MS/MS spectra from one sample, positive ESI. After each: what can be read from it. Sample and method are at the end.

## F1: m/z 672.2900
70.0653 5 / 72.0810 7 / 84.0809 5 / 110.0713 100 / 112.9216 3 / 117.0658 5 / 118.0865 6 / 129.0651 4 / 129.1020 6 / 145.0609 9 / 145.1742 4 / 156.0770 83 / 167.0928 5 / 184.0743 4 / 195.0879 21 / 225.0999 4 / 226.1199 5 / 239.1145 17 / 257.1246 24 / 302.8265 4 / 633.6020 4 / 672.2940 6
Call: Fragments with one fitting formula: 167.0928 C7H11N4O+, 156.0770 C6H10N3O2+, 145.0609 C5H9N2O3+, 118.0865 C5H12NO2+, 117.0658 C4H9N2O2+, 110.0713 C5H8N3+, 72.0810 C4H10N+, 70.0653 C4H8N+. Often a marker: 110.0713 (histidine immonium); isomers are possible. RT 0.3 min.

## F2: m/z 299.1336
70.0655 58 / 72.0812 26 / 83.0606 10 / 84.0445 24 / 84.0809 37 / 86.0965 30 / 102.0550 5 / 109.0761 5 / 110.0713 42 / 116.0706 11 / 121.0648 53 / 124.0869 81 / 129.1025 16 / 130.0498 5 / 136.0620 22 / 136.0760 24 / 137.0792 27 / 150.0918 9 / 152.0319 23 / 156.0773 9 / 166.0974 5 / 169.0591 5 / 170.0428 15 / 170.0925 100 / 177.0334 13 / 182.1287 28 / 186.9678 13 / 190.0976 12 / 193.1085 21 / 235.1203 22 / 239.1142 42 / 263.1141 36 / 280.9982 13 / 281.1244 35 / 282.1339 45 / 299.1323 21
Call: Mass differences fit H2O to 281.1244, C5H7NO3 to 170.0925. Fragments with one fitting formula: 170.0925 C7H12N3O2+, 136.0760 C8H10NO+, 136.0620 C5H6N5+, 130.0498 C5H8NO3+, 124.0869 C6H10N3+, 116.0706 C5H10NO2+, 110.0713 C5H8N3+, 109.0761 C6H9N2+, 102.0550 C4H8NO2+, 86.0965 C5H12N+, 84.0809 C5H10N+, 84.0445 C4H6NO+, 83.0606 C4H7N2+, 72.0812 C4H10N+, 70.0655 C4H8N+. Often a marker: 136.0760 (tyrosine immonium), 136.0620 (protonated adenine), 110.0713 (histidine immonium); isomers are possible. Candidate ion formulas, none certain: C12H19N4O5+ 0.40. RT 0.3 min.

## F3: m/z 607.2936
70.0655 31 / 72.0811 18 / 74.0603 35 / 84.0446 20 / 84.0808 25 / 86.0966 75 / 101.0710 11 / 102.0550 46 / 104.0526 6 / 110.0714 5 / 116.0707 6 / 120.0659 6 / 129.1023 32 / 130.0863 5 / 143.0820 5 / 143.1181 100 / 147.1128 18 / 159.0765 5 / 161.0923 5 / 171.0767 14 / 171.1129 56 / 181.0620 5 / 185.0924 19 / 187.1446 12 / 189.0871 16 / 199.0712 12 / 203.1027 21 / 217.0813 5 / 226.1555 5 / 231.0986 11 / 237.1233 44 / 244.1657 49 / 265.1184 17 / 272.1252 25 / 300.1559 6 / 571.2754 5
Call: Fragments with one fitting formula: 171.1129 C8H15N2O2+, 171.0767 C7H11N2O3+, 161.0923 C6H13N2O3+, 147.1128 C6H15N2O2+, 143.1181 C7H15N2O+, 120.0659 C4H10NO3+, 116.0707 C5H10NO2+, 102.0550 C4H8NO2+, 101.0710 C4H9N2O+, 86.0966 C5H12N+, 84.0808 C5H10N+, 84.0446 C4H6NO+, 74.0603 C3H8NO+, 72.0811 C4H10N+, 70.0655 C4H8N+. Often a marker: 86.0966 (leucine or isoleucine immonium), 84.0808 (lysine or pipecolate immonium), 84.0446 (glutamate or glutamine fragment); isomers are possible. Candidate ion formulas, none certain: C24H43N6O12+ 0.13. RT 0.6 min.

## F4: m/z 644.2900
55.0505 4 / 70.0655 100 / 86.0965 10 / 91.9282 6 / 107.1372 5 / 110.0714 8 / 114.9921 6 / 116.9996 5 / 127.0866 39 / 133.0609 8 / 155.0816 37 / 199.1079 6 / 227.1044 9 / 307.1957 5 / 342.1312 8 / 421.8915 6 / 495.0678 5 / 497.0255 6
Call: Fragments with one fitting formula: 155.0816 C7H11N2O2+, 127.0866 C6H11N2O+, 110.0714 C5H8N3+, 86.0965 C5H12N+, 70.0655 C4H8N+. Often a marker: 70.0655 (proline immonium); isomers are possible. RT 0.8 min.

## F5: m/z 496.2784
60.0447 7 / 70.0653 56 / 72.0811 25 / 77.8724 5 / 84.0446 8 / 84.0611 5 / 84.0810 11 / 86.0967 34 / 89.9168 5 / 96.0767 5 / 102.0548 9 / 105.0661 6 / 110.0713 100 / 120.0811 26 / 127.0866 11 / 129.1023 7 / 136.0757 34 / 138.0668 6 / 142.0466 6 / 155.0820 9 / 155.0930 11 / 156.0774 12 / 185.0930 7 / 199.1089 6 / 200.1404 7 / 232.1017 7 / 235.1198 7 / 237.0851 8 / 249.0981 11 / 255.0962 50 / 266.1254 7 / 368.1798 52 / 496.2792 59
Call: Fragments with one fitting formula: 155.0930 C6H11N4O+, 155.0820 C7H11N2O2+, 136.0757 C8H10NO+, 127.0866 C6H11N2O+, 120.0811 C8H10N+, 110.0713 C5H8N3+, 105.0661 C3H9N2O2+, 102.0548 C4H8NO2+, 86.0967 C5H12N+, 84.0810 C5H10N+, 84.0446 C4H6NO+, 72.0811 C4H10N+, 70.0653 C4H8N+, 60.0447 C2H6NO+. Often a marker: 136.0757 (tyrosine immonium), 120.0811 (phenylalanine immonium), 110.0713 (histidine immonium); isomers are possible. RT 1.0 min.

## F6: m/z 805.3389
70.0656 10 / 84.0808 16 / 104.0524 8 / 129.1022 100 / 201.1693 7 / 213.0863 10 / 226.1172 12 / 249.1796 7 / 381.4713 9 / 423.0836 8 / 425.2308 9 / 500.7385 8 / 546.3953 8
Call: Tentative composition C32H53N8O14S+. A better scan would help confirm this. RT 1.4 min.
Peak assignments: 226.1172 C8H14N6O2+•; 213.0863 C9H13N2O4+; 104.0524 C4H10NS+; 84.0808 C5H10N+; 70.0656 C4H8N+

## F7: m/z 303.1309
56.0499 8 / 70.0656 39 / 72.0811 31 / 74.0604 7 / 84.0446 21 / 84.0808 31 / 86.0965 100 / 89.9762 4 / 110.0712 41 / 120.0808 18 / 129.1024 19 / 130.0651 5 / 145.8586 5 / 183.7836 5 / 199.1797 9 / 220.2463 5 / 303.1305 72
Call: Fragments with one fitting formula: 130.0651 C9H8N+, 120.0808 C8H10N+, 110.0712 C5H8N3+, 86.0965 C5H12N+, 84.0808 C5H10N+, 84.0446 C4H6NO+, 74.0604 C3H8NO+, 72.0811 C4H10N+, 70.0656 C4H8N+, 56.0499 C3H6N+. Often a marker: 120.0808 (phenylalanine immonium), 110.0712 (histidine immonium), 86.0965 (leucine or isoleucine immonium); isomers are possible. RT 1.6 min.

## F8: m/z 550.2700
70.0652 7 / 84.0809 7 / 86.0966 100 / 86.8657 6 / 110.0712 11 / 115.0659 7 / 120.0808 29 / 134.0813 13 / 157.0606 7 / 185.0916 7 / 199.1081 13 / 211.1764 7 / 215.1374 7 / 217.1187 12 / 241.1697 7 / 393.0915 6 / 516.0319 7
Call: Fragments with one fitting formula: 157.0606 C6H9N2O3+, 134.0813 C5H12NO3+, 120.0808 C8H10N+, 110.0712 C5H8N3+, 86.0966 C5H12N+, 84.0809 C5H10N+, 70.0652 C4H8N+. Often a marker: 120.0808 (phenylalanine immonium), 86.0966 (leucine or isoleucine immonium); isomers are possible. RT 1.8 min.

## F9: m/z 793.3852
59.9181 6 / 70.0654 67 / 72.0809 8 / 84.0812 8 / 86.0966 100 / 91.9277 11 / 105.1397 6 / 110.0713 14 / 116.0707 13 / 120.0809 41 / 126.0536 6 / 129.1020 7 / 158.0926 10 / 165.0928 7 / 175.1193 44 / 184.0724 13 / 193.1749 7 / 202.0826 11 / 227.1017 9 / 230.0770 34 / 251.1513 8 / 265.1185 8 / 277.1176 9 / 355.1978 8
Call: Fragments with one fitting formula: 158.0926 C6H12N3O2+, 120.0809 C8H10N+, 116.0707 C5H10NO2+, 110.0713 C5H8N3+, 86.0966 C5H12N+, 84.0812 C5H10N+, 72.0809 C4H10N+, 70.0654 C4H8N+. Often a marker: 120.0809 (phenylalanine immonium), 70.0654 (proline immonium); isomers are possible. RT 2.4 min.

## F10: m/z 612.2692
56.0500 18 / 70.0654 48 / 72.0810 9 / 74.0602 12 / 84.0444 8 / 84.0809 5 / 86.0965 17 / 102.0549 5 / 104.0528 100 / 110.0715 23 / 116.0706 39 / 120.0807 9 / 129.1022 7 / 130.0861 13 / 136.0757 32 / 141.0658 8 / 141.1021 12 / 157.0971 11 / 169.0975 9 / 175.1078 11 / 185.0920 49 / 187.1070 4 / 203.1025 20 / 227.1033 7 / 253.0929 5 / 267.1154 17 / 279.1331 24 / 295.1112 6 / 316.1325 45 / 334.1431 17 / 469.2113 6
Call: Fragments with one fitting formula: 169.0975 C8H13N2O2+, 157.0971 C7H13N2O2+, 141.1021 C7H13N2O+, 141.0658 C6H9N2O2+, 136.0757 C8H10NO+, 130.0861 C6H12NO2+, 120.0807 C8H10N+, 116.0706 C5H10NO2+, 110.0715 C5H8N3+, 86.0965 C5H12N+, 84.0444 C4H6NO+, 74.0602 C3H8NO+, 72.0810 C4H10N+, 70.0654 C4H8N+, 56.0500 C3H6N+. Often a marker: 136.0757 (tyrosine immonium), 110.0715 (histidine immonium), 86.0965 (leucine or isoleucine immonium); isomers are possible. RT 2.5 min.

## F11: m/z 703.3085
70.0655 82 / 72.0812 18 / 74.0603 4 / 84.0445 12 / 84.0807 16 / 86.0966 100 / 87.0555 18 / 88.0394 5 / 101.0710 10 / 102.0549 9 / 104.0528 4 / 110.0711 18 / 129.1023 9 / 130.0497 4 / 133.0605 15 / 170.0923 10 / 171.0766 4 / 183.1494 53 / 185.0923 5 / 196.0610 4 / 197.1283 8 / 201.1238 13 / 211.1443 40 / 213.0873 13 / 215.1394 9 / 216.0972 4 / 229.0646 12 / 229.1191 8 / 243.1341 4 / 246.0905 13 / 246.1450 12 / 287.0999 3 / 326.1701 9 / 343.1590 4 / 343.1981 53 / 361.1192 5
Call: Fragments with one fitting formula: 170.0923 C7H12N3O2+, 110.0711 C5H8N3+, 102.0549 C4H8NO2+, 101.0710 C4H9N2O+, 88.0394 C3H6NO2+, 87.0555 C3H7N2O+, 86.0966 C5H12N+, 84.0807 C5H10N+, 84.0445 C4H6NO+, 72.0812 C4H10N+, 70.0655 C4H8N+. Often a marker: 110.0711 (histidine immonium), 86.0966 (leucine or isoleucine immonium), 84.0807 (lysine or pipecolate immonium); isomers are possible. RT 2.5 min.

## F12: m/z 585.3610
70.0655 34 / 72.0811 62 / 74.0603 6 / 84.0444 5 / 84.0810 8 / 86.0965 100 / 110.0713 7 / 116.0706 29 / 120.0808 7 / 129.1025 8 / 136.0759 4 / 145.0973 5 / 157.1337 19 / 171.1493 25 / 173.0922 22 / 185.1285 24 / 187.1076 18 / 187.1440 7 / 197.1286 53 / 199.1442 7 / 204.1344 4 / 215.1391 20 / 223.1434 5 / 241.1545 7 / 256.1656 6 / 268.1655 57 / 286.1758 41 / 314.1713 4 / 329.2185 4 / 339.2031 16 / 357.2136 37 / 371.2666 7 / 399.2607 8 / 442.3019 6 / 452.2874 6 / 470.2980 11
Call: Tentative composition C27H49N6O8+. RT 2.7 min.
Peak assignments: 470.2980 C22H40N5O6+; 452.2874 C22H38N5O5+; 442.3019 C21H40N5O5+; 399.2607 C19H35N4O5+; 357.2136 C16H29N4O5+; 339.2031 C16H27N4O4+; 329.2185 C15H29N4O4+; 314.1713 C14H24N3O5+; 286.1758 C13H24N3O4+; 268.1655 C13H22N3O3+; 256.1656 C12H22N3O3+; 241.1545 C12H21N2O3+; 223.1434 C12H19N2O2+; 215.1391 C10H19N2O3+; 204.1344 C8H18N3O3+; 199.1442 C10H19N2O2+; 197.1286 C10H17N2O2+; 187.1440 C9H19N2O2+; 187.1076 C8H15N2O3+; 185.1285 C9H17N2O2+; 173.0922 C7H13N2O3+; 171.1493 C9H19N2O+; 157.1337 C8H17N2O+; 145.0973 C6H13N2O2+; 136.0759 C8H10NO+; 120.0808 C8H10N+; 116.0706 C5H10NO2+; 110.0713 C5H8N3+; 86.0965 C5H12N+; 84.0810 C5H10N+; 84.0444 C4H6NO+; 74.0603 C3H8NO+; 72.0811 C4H10N+; 70.0655 C4H8N+

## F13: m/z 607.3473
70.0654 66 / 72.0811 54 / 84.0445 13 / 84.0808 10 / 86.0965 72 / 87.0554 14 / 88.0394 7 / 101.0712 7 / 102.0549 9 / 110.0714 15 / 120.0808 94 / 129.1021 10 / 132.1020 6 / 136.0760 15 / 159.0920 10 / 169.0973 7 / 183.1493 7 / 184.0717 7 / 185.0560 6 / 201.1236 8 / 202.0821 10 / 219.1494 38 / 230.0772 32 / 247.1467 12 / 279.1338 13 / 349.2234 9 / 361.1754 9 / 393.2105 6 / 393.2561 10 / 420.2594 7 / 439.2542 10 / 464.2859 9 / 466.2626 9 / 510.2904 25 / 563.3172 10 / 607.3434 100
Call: Fragments with one fitting formula: 169.0973 C8H13N2O2+, 159.0920 C10H11N2+, 136.0760 C8H10NO+, 132.1020 C6H14NO2+, 120.0808 C8H10N+, 110.0714 C5H8N3+, 102.0549 C4H8NO2+, 101.0712 C4H9N2O+, 88.0394 C3H6NO2+, 87.0554 C3H7N2O+, 86.0965 C5H12N+, 84.0808 C5H10N+, 84.0445 C4H6NO+, 72.0811 C4H10N+, 70.0654 C4H8N+. Often a marker: 136.0760 (tyrosine immonium), 120.0808 (phenylalanine immonium), 110.0714 (histidine immonium); isomers are possible. RT 2.7 min.

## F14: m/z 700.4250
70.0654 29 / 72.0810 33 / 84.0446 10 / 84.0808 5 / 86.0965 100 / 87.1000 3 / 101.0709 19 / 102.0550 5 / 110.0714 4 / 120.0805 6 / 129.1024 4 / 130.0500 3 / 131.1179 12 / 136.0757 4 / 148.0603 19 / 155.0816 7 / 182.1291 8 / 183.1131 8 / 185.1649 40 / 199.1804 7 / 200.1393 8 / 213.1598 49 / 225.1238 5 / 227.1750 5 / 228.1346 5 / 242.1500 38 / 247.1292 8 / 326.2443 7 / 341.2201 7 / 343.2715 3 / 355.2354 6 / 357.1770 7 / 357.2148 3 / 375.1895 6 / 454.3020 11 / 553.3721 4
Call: C32H58N7O10+; most likely C32H57N7O10 as [M+H]+. No structure assigned. A better scan would help confirm this. RT 3.0 min.
Peak assignments: 326.2443 C17H32N3O3+; 242.1500 C11H20N3O3+; 228.1346 C10H18N3O3+; 227.1750 C12H23N2O2+; 225.1238 C11H17N2O3+; 213.1598 C11H21N2O2+; 200.1393 C9H18N3O2+; 199.1804 C11H23N2O+; 185.1649 C10H21N2O+; 183.1131 C9H15N2O2+; 182.1291 C9H16N3O+; 155.0816 C7H11N2O2+; 148.0603 C5H10NO4+; 131.1179 C6H15N2O+; 120.0805 C8H10N+; 102.0550 C4H8NO2+; 101.0709 C4H9N2O+; 86.0965 C5H12N+; 84.0808 C5H10N+; 84.0446 C4H6NO+; 72.0810 C4H10N+; 70.0654 C4H8N+

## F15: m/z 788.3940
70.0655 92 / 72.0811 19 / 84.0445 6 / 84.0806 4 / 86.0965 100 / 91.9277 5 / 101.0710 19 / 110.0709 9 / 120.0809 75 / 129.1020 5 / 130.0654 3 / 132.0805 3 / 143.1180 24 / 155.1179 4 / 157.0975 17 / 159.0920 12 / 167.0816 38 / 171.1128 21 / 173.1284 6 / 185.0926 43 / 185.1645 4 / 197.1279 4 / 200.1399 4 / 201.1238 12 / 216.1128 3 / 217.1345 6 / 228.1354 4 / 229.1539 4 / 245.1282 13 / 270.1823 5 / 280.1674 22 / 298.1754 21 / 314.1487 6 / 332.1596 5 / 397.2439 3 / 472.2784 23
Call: Fragments with one fitting formula: 173.1284 C8H17N2O2+, 171.1128 C8H15N2O2+, 167.0816 C8H11N2O2+, 159.0920 C10H11N2+, 157.0975 C7H13N2O2+, 143.1180 C7H15N2O+, 120.0809 C8H10N+, 110.0709 C5H8N3+, 101.0710 C4H9N2O+, 86.0965 C5H12N+, 84.0445 C4H6NO+, 72.0811 C4H10N+, 70.0655 C4H8N+. Often a marker: 120.0809 (phenylalanine immonium), 86.0965 (leucine or isoleucine immonium), 70.0655 (proline immonium); isomers are possible. RT 3.4 min.

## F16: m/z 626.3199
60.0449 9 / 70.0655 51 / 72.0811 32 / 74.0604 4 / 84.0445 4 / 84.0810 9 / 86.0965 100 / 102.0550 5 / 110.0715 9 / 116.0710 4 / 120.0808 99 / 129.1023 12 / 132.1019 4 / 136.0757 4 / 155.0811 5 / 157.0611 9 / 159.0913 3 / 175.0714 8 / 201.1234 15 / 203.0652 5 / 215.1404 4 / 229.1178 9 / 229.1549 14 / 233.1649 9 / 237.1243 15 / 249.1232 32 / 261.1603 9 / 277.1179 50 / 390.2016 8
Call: Fragments with one fitting formula: 157.0611 C6H9N2O3+, 120.0808 C8H10N+, 110.0715 C5H8N3+, 102.0550 C4H8NO2+, 86.0965 C5H12N+, 84.0810 C5H10N+, 72.0811 C4H10N+, 70.0655 C4H8N+, 60.0449 C2H6NO+. Often a marker: 120.0808 (phenylalanine immonium), 86.0965 (leucine or isoleucine immonium), 70.0655 (proline immonium); isomers are possible. RT 3.6 min.

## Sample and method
Sample origin: Mus musculus
MS platform: Q Exactive
Study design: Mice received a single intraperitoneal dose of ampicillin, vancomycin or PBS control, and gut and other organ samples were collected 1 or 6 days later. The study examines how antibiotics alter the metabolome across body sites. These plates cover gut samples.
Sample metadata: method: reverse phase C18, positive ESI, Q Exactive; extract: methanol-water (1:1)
Project: ABX 3D Mouse Plates 1-16
Tags: 3DMouse
